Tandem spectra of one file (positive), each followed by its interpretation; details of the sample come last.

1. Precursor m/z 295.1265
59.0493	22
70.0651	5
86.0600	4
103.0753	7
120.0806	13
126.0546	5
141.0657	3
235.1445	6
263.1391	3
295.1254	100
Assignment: Best ion formula, uncertain: C12H20N2NaO5+. Another ion of the same compound would help confirm this. Estimated probability 0.78. Observed at 168 s.
Assigned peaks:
- m/z 59.0493 C3H7O+
- m/z 70.0651 C4H8N+
- m/z 86.0600 C4H8NO+
- m/z 103.0753 C5H11O2+ (C7H9N2NaO3 lost)
- m/z 120.0806 C8H10N+ (C4H10NNaO5 lost)
- m/z 126.0546 C6H8NO2+ (C6H12NNaO3 lost)
- m/z 141.0657 C6H9N2O2+ (C6H11NaO3 lost)
- m/z 295.1254 C12H20N2NaO5+ (precursor)

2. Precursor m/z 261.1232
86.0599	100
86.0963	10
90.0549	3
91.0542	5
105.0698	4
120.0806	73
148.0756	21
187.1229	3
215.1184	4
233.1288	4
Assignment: Likely cyclo(-L-Phe-D-6-Hyp), O=C1C(Cc2ccccc2)N=C(O)C2(O)CCCN12 or a close isomer (C14H16N2O3, [M+H]+). Estimated probability 0.70. Observed at 169 s.
Ranked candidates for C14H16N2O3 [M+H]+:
- cyclo(Phe-4-Hyp), O=C1C(Cc2ccccc2)N=C(O)C2CC(O)CN12 (30%)
- cyclo(-L-Phe-D-6-Hyp), O=C1C(Cc2ccccc2)N=C(O)C2(O)CCCN12 (22%)
- O=C1NC(Cc2ccccc2)C(=O)N2CCC(O)C12 (8%)
- 3S-hydroxylcyclo(S-Pro-S-Phe), O=C1NC(Cc2ccccc2)C(=O)N2C(O)CCC12 (6%)
- something else (34%)
Assigned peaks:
- m/z 86.0599 C4H8NO+ (C10H9NO2 lost)
- m/z 86.0963 C5H12N+ (C9H5NO3 lost)
- m/z 91.0542 C7H7+ (C7H10N2O3 lost)
- m/z 105.0698 C8H9+ (C6H8N2O3 lost)
- m/z 120.0806 C8H10N+ (C6H7NO3 lost)
- m/z 148.0756 C9H10NO+ (C5H7NO2 lost)

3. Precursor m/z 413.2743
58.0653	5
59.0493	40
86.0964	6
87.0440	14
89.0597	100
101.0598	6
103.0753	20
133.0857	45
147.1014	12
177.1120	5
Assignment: C19H41O9+; most likely C19H40O9 as [M+H]+. No structure assigned. Estimated probability 0.90. Observed at 169 s.
Assigned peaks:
- m/z 59.0493 C3H7O+
- m/z 87.0440 C4H7O2+
- m/z 89.0597 C4H9O2+
- m/z 101.0598 C5H9O2+
- m/z 103.0753 C5H11O2+
- m/z 133.0857 C6H13O3+
- m/z 147.1014 C7H15O3+
- m/z 177.1120 C8H17O4+

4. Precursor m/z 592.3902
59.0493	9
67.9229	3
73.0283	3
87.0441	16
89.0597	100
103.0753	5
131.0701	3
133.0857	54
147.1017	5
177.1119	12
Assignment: C26H58NO13+; most likely C26H54O13 as [M+NH4]+. No structure assigned. Estimated probability 0.75. Observed at 169 s.
Ranked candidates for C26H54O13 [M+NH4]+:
- CCOCCOCCOCCOCCOCCOCCOCCOCCOCCOCCOCCOCCO (43%)
- OCCOCCOCCOCCOCCOCCCCOCCOCCOCCOCCOCCOCCO (5%)
- something else (52%)
Assigned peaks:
- m/z 59.0493 C3H7O+
- m/z 87.0441 C4H7O2+
- m/z 89.0597 C4H9O2+
- m/z 103.0753 C5H11O2+
- m/z 133.0857 C6H13O3+
- m/z 147.1017 C7H15O3+
- m/z 177.1119 C8H17O4+

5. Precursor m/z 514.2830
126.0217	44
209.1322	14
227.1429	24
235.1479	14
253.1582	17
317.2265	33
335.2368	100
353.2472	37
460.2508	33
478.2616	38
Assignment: [M+H]+ of C26H43NO7S; best candidate, uncertain: 7-oxo-taurodeoxycholate, CC(CCC(=O)NCCS(=O)(=O)O)C1CCC2C3C(=O)CC4CC(O)CCC4(C)C3CC(O)C12C. Estimated probability 0.53. Observed at 170 s.
Ranked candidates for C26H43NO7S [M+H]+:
- 7-oxo-taurodeoxycholate, CC(CCC(=O)NCCS(=O)(=O)O)C1CCC2C3C(=O)CC4CC(O)CCC4(C)C3CC(O)C12C (53%)
- something else (47%)
Assigned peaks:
- m/z 126.0217 C2H8NO3S+
- m/z 209.1322 C16H17+
- m/z 227.1429 C16H19O+
- m/z 235.1479 C18H19+
- m/z 253.1582 C18H21O+
- m/z 317.2265 C24H29+ (C2H15NO7S lost)
- m/z 335.2368 C24H31O+ (C2H13NO6S lost)
- m/z 353.2472 C24H33O2+ (C2H11NO5S lost)
- m/z 460.2508 C26H38NO4S+ (3 H2O lost)
- m/z 478.2616 C26H40NO5S+ (2 H2O lost)

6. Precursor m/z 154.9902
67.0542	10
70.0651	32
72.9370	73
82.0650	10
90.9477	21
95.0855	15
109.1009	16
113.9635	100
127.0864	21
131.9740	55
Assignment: Probably not a sample metabolite as such: iron adduct ion, FeC4H7N2O+. Estimated probability 0.95. Observed at 171 s.

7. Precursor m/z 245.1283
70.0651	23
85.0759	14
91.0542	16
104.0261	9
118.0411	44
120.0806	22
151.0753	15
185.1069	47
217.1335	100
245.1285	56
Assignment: C14H17N2O2+; most likely C14H16N2O2 as [M+H]+. No structure assigned. Estimated probability 0.76. Observed at 171 s.
Ranked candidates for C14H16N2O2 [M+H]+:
- cyclo(L-Phe-D-Pro), O=C1NC(Cc2ccccc2)C(=O)N2CCCC12 (19%)
- something else (81%)
Assigned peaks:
- m/z 70.0651 C4H8N+ (C10H9NO2 lost)
- m/z 85.0759 C4H9N2+ (C10H8O2 lost)
- m/z 91.0542 C7H7+ (C7H10N2O2 lost)
- m/z 118.0411 C8H6O+•
- m/z 120.0806 C8H10N+ (C6H7NO2 lost)
- m/z 151.0753 C9H11O2+ (C5H6N2 lost)
- m/z 185.1069 C12H13N2+ (C2H4O2 lost)
- m/z 217.1335 C13H17N2O+ (CO lost)
- m/z 245.1285 C14H17N2O2+ (precursor)

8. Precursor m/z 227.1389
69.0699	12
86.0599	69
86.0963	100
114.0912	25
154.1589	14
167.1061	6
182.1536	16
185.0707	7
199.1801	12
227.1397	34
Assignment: Likely cyclo(L-Leu-L-4-Hyp), CC(C)CC1NC(=O)C2CC(O)CN2C1=O or a close isomer (C11H18N2O3, [M+H]+). Class: Carboxylic acids and derivatives. Estimated probability 0.74. Observed at 172 s.
Ranked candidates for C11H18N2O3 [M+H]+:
- cyclo(L-Leu-L-4-Hyp), CC(C)CC1NC(=O)C2CC(O)CN2C1=O (17%)
- CCC(C)C1NC(=O)C2CC(O)CN2C1=O (6%)
- CCC(C)C1NC(=O)C2C(O)CCN2C1=O (3%)
- something else (74%)
Assigned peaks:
- m/z 69.0699 C5H9+ (C6H10N2O3 lost)
- m/z 86.0599 C4H8NO+ (C7H11NO2 lost)
- m/z 86.0963 C5H12N+ (C6H7NO3 lost)
- m/z 114.0912 C6H12NO+ (C5H7NO2 lost)
- m/z 167.1061 C10H15O2+ (CH4N2O lost)
- m/z 227.1397 C11H19N2O3+ (precursor)

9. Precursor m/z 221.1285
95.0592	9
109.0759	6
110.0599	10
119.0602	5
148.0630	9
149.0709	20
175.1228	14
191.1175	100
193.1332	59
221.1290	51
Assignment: C12H17N2O2+; most likely C12H16N2O2 as [M+H]+. No structure assigned. Estimated probability 0.83. Observed at 172 s.
Assigned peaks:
- m/z 109.0759 C6H9N2+ (C6H8O2 lost)
- m/z 110.0599 C6H8NO+ (C6H9NO lost)
- m/z 119.0602 C7H7N2+ (C5H10O2 lost)
- m/z 149.0709 C8H9N2O+ (C4H8O lost)
- m/z 175.1228 C11H15N2+ (CH2O2 lost)
- m/z 191.1175 C11H15N2O+ (CH2O lost)
- m/z 193.1332 C11H17N2O+ (CO lost)
- m/z 221.1290 C12H17N2O2+ (precursor)

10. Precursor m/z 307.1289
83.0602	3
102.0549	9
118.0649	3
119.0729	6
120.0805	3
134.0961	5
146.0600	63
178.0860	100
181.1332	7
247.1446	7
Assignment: C15H19N2O5+; most likely C15H18N2O5 as [M+H]+. No structure assigned. Class: Carboxylic acids and derivatives. Estimated probability 0.80. Observed at 173 s.
Assigned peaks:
- m/z 102.0549 C4H8NO2+
- m/z 134.0961 C9H12N+ (C6H7NO5 lost)
- m/z 146.0600 C9H8NO+ (C6H11NO4 lost)
- m/z 178.0860 C10H12NO2+ (C5H7NO3 lost)

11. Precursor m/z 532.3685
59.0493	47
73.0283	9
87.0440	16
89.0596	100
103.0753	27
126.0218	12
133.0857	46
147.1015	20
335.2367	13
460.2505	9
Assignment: C24H54NO11+; most likely C24H50O11 as [M+NH4]+. No structure assigned. Class: Organooxygen compounds. Estimated probability 0.86. Observed at 173 s.
Ranked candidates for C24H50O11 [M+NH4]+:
- COCCOCCOCCOCCOCCOCCOCCOCCOCCOCCOC(C)C (17%)
- something else (83%)
Assigned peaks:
- m/z 59.0493 C3H7O+
- m/z 73.0283 C3H5O2+
- m/z 87.0440 C4H7O2+
- m/z 89.0596 C4H9O2+
- m/z 103.0753 C5H11O2+
- m/z 133.0857 C6H13O3+
- m/z 147.1015 C7H15O3+

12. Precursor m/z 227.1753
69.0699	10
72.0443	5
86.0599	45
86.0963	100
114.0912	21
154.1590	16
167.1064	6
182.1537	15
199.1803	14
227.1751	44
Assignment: C12H23N2O2+; most likely C12H22N2O2 as [M+H]+. No structure assigned. Estimated probability 0.80. Observed at 173 s.
Ranked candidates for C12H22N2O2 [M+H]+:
- Cyclo(L-leucyl-leucyl), CC(C)CC1NC(=O)C(CC(C)C)NC1=O (23%)
- cyclo(L-isoleucyl-isoleucyl), CCC(C)C1NC(=O)C(C(C)CC)NC1=O (6%)
- Cyclo-(Leu-Ile), CCC(C)C1N=C(O)C(CC(C)C)N=C1O (4%)
- something else (67%)
Assigned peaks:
- m/z 69.0699 C5H9+ (C7H14N2O2 lost)
- m/z 72.0443 C3H6NO+ (C9H17NO lost)
- m/z 86.0599 C4H8NO+ (C8H15NO lost)
- m/z 86.0963 C5H12N+ (C7H11NO2 lost)
- m/z 114.0912 C6H12NO+ (C6H11NO lost)
- m/z 154.1590 C10H20N+ (C2H3NO2 lost)
- m/z 167.1064 C10H15O2+ (C2H8N2 lost)
- m/z 182.1537 C11H20NO+ (CH3NO lost)
- m/z 199.1803 C11H23N2O+ (CO lost)
- m/z 227.1751 C12H23N2O2+ (precursor)

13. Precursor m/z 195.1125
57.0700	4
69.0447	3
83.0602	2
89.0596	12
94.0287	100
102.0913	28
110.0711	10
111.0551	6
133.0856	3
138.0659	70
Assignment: Best ion formula, uncertain: C10H15N2O2+. Another ion of the same compound would help confirm this. Estimated probability 0.77. Observed at 174 s.
Assigned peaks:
- m/z 94.0287 C5H4NO+ (C5H11NO lost)
- m/z 102.0913 C5H12NO+ (C5H3NO lost)
- m/z 111.0551 C5H7N2O+ (C5H8O lost)

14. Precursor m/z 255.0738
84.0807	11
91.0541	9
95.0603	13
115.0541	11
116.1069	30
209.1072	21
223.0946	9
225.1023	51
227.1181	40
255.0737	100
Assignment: Ion formula C12H12N2NaO3+; adduct and structure open. Another ion of the same compound would help confirm this. Observed at 174 s.

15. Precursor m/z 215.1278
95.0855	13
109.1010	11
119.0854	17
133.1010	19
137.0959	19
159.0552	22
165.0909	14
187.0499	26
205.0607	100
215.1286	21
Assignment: C11H19O4+; most likely C11H18O4 as [M+H]+. No structure assigned. Much of the strong signal is not assigned to this ion. Observed at 175 s.

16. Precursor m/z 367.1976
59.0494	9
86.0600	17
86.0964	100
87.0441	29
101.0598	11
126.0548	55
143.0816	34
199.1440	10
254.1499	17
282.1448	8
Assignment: Best ion formula, uncertain: C17H27N4O5+. Estimated probability 0.82. Observed at 175 s.
Assigned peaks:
- m/z 59.0494 C3H7O+
- m/z 86.0600 C4H8NO+
- m/z 86.0964 C5H12N+
- m/z 87.0441 C4H7O2+
- m/z 101.0598 C5H9O2+
- m/z 126.0548 C6H8NO2+
- m/z 143.0816 C6H11N2O2+
- m/z 199.1440 C10H19N2O2+ (C7H8N2O3 lost)
- m/z 254.1499 C12H20N3O3+ (C5H7NO2 lost)
- m/z 282.1448 C13H20N3O4+ (C4H7NO lost)

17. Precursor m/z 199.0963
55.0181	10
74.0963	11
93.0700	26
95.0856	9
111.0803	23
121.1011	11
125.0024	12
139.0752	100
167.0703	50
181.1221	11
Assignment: C10H15O4+; most likely C10H14O4 as [M+H]+. No structure assigned. Estimated probability 0.86. Observed at 177 s.
Assigned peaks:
- m/z 55.0181 C3H3O+ (C7H12O3 lost)
- m/z 93.0700 C7H9+ (C3H6O4 lost)
- m/z 95.0856 C7H11+ (C3H4O4 lost)
- m/z 111.0803 C7H11O+ (C3H4O3 lost)
- m/z 139.0752 C8H11O2+ (C2H4O2 lost)
- m/z 167.0703 C9H11O3+ (CH4O lost)

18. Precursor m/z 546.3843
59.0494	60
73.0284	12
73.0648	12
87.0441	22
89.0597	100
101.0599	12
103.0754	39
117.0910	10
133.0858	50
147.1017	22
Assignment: Best ion formula, uncertain: C25H56NO11+. Estimated probability 0.61. Observed at 178 s.
Ranked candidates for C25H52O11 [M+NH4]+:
- CCCCOCCOCCOCCOCCOCCOCCOCCOCCOCCOCCOC (24%)
- something else (76%)
Assigned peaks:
- m/z 59.0494 C3H7O+
- m/z 73.0284 C3H5O2+
- m/z 73.0648 C4H9O+
- m/z 87.0441 C4H7O2+
- m/z 89.0597 C4H9O2+
- m/z 101.0599 C5H9O2+
- m/z 103.0754 C5H11O2+
- m/z 117.0910 C6H13O2+
- m/z 133.0858 C6H13O3+
- m/z 147.1017 C7H15O3+

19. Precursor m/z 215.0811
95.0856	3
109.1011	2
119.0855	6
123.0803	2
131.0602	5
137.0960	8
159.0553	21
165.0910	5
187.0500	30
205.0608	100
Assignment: nalidixic acid, CCn1cc(C(=O)O)c(=O)c2ccc(C)nc21; C12H12N2O3, [M+H-H2O]+. No standard was run. Much of the strong signal is not assigned to this ion. Observed at 178 s.

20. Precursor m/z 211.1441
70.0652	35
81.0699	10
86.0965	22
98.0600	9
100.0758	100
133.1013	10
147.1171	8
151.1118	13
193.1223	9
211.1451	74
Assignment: [M+H]+ of C11H18N2O2; a weak lead is Cyclo(proline-leucine), CC(C)CC1NC(=O)C2CCCN2C1=O or something close to it. Estimated probability 0.60. Observed at 179 s.
Ranked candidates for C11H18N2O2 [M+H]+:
- Cyclo(proline-leucine), CC(C)CC1NC(=O)C2CCCN2C1=O (18%)
- something else (82%)
Assigned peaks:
- m/z 70.0652 C4H8N+ (C7H11NO2 lost)
- m/z 81.0699 C6H9+ (C5H10N2O2 lost)
- m/z 86.0965 C5H12N+ (C6H7NO2 lost)
- m/z 98.0600 C5H8NO+ (C6H11NO lost)
- m/z 100.0758 C5H10NO+ (C6H9NO lost)
- m/z 133.1013 C10H13+ (CH6N2O2 lost)
- m/z 151.1118 C10H15O+ (CH4N2O lost)
- m/z 211.1451 C11H19N2O2+ (precursor)

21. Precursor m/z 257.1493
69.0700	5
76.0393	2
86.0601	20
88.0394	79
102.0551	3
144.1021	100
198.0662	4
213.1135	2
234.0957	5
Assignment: Best ion formula, uncertain: C12H21N2O4+. Estimated probability 0.51. Observed at 181 s.
Assigned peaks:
- m/z 69.0700 C5H9+ (C7H12N2O4 lost)
- m/z 86.0601 C4H8NO+ (C8H13NO3 lost)
- m/z 88.0394 C3H6NO2+ (C9H15NO2 lost)
- m/z 144.1021 C7H14NO2+ (C5H7NO2 lost)

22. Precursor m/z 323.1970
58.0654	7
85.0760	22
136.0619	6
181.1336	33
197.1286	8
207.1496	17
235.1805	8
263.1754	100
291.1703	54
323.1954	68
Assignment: Best ion formula, uncertain: C17H27N2O4+. Estimated probability 0.53. Observed at 182 s.
Assigned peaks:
- m/z 58.0654 C3H8N+
- m/z 85.0760 C4H9N2+
- m/z 181.1336 C10H17N2O+ (C7H10O3 lost)
- m/z 197.1286 C10H17N2O2+ (C7H10O2 lost)
- m/z 207.1496 C12H19N2O+ (C5H8O3 lost)
- m/z 235.1805 C14H23N2O+ (C3H4O3 lost)
- m/z 263.1754 C15H23N2O2+ (C2H4O2 lost)
- m/z 291.1703 C16H23N2O3+ (CH4O lost)
- m/z 323.1954 C17H27N2O4+ (precursor)

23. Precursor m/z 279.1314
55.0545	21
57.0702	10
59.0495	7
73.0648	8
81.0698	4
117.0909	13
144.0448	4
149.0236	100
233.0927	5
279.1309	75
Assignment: Best ion formula, uncertain: C12H20N2NaO4+. Another ion of the same compound would help confirm this. Estimated probability 0.85. Observed at 182 s.
Assigned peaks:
- m/z 55.0545 C4H7+
- m/z 57.0702 C4H9+
- m/z 59.0495 C3H7O+
- m/z 73.0648 C4H9O+
- m/z 81.0698 C6H9+ (C6H11N2NaO4 lost)
- m/z 117.0909 C6H13O2+ (C6H7N2NaO2 lost)
- m/z 144.0448 C9H6NO+ (C3H14NNaO3 lost)
- m/z 149.0236 C8H5O3+ (C4H15N2NaO lost)
- m/z 279.1309 C12H20N2NaO4+ (precursor)

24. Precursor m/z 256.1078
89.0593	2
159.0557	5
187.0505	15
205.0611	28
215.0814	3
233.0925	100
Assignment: Best ion formula, uncertain: C14H14N3O2+. Another ion of the same compound would help confirm this. Much of the strong signal is not assigned to this ion. Observed at 183 s.

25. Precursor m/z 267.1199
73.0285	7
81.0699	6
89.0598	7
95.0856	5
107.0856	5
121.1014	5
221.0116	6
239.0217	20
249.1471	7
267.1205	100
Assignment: C12H20NaO5+; most likely C12H20O5 as [M+Na]+. No structure assigned. Another ion of the same compound would help confirm this. Estimated probability 0.79. Observed at 184 s.
Assigned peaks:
- m/z 73.0285 C3H5O2+ (C9H15NaO3 lost)
- m/z 81.0699 C6H9+ (C6H11NaO5 lost)
- m/z 89.0598 C4H9O2+ (C8H11NaO3 lost)
- m/z 95.0856 C7H11+ (C5H9NaO5 lost)
- m/z 107.0856 C8H11+ (C4H9NaO5 lost)
- m/z 267.1205 C12H20NaO5+ (precursor)

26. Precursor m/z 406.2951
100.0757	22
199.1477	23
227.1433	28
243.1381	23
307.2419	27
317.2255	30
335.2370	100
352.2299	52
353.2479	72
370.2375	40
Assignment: C24H40NO4+; most likely C24H39NO4 as [M+H]+. No structure assigned. Estimated probability 0.82. Observed at 184 s.
Ranked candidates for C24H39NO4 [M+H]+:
- CC(CCC(N)=O)C1CCC2C3C(=O)CC4CC(O)CCC4(C)C3CC(O)C12C (in silico) (15%)
- something else (85%)
Assigned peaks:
- m/z 100.0757 C5H10NO+
- m/z 199.1477 C15H19+
- m/z 307.2419 C23H31+ (CH9NO4 lost)
- m/z 317.2255 C24H29+ (H11NO4 lost)
- m/z 335.2370 C24H31O+ (H9NO3 lost)
- m/z 353.2479 C24H33O2+ (2 H2O + NH3 lost)

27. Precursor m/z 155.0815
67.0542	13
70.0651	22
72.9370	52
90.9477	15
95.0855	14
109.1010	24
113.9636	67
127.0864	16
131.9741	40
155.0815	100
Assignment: Ion formula C7H11N2O2+; adduct and structure open. Much of the strong signal is not assigned to this ion. Observed at 185 s.

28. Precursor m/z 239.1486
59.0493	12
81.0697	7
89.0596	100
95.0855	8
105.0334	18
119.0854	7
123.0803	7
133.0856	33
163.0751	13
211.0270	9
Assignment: C10H23O6+; most likely C10H22O6 as [M+H]+. No structure assigned. A better scan would help confirm this. Estimated probability 0.75. Observed at 187 s.
Ranked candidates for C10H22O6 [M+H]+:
- pentaethylene glycol, OCCOCCOCCOCCOCCO (35%)
- 4-[2-[2-(2-hydroxyethoxy)ethoxy]ethoxy]butane-1,3-diol, OCCOCCOCCOCC(O)CCO (3%)
- something else (62%)
Assigned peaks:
- m/z 59.0493 C3H7O+ (C7H16O5 lost)
- m/z 81.0697 C6H9+ (C4H14O6 lost)
- m/z 89.0596 C4H9O2+ (C6H14O4 lost)
- m/z 95.0855 C7H11+ (C3H12O6 lost)
- m/z 105.0334 C7H5O+ (C3H18O5 lost)
- m/z 119.0854 C9H11+ (CH12O6 lost)
- m/z 123.0803 C8H11O+ (C2H12O5 lost)
- m/z 133.0856 C6H13O3+ (C4H10O3 lost)

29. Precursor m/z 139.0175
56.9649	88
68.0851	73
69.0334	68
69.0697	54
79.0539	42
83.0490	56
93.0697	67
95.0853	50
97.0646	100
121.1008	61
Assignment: Formula: undetermined. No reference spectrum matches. Observed at 188 s.

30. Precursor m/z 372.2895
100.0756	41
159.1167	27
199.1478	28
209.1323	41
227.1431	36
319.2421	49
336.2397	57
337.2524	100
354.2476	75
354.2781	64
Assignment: [M+H-2H2O]+ of C24H41NO4; a weak lead is CC(CCC(N)=O)C1CCC2C3C(O)CC4CC(O)CCC4(C)C3CC(O)C12C or something close to it. Class: Steroids and steroid derivatives. Estimated probability 0.52. Observed at 192 s.
Ranked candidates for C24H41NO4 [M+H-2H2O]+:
- CC(CCC(N)=O)C1CCC2C3C(O)CC4CC(O)CCC4(C)C3CC(O)C12C (38%)
- something else (62%)
Assigned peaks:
- m/z 100.0756 C5H10NO+
- m/z 159.1167 C12H15+
- m/z 199.1478 C15H19+ (C9H19NO2 lost)
- m/z 227.1431 C16H19O+ (C8H19NO lost)
- m/z 319.2421 C24H31+ (2 H2O + NH3 lost)
- m/z 337.2524 C24H33O+ (H2O + NH3 lost)
- m/z 354.2781 C24H36NO+ (H2O lost)

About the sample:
Source given for the study: community of organisms
Mass spectrometer: Q Exactive Plus
Preparation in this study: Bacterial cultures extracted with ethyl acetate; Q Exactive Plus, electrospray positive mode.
Method: Q Exactive Plus, positive ESI
Extract: ethyl acetate
Material: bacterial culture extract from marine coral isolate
Project: 18 Bacterial Strains 03092020
Repository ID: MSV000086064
